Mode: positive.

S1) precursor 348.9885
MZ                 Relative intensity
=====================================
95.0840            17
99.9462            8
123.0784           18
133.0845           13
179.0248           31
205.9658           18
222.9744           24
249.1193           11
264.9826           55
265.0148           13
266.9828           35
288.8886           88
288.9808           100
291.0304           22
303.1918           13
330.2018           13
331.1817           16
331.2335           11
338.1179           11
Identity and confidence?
Likely inorganic or metal-containing ion. (p = 0.80). Eluted at 4724 s.

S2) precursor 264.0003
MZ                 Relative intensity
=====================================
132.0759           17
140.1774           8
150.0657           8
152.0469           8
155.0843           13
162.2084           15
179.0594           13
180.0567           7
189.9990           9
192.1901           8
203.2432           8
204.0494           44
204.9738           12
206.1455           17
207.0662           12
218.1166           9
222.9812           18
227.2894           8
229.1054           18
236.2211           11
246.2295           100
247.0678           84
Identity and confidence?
Likely inorganic or metal-containing ion. A better scan would help confirm this. (p = 0.78). Eluted at 4723 s.

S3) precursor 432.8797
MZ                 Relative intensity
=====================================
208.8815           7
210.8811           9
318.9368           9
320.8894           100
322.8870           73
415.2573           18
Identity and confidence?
Likely inorganic or metal-containing ion. A better scan would help confirm this. (p = 0.78). Eluted at 4727 s.

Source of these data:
Organism: Homo sapiens
MS platform: LTQ Orbitrap Velos
Strain: Calu-3
Method: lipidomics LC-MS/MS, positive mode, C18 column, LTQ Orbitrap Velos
Time: 0 h
Extract: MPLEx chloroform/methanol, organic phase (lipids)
Material: cultured lung cells, lipid extract
Treatment: pandemic H1N1 influenza virus (Cal04)
Data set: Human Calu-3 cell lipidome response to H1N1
Keywords: omics, lipidomics, H7N9
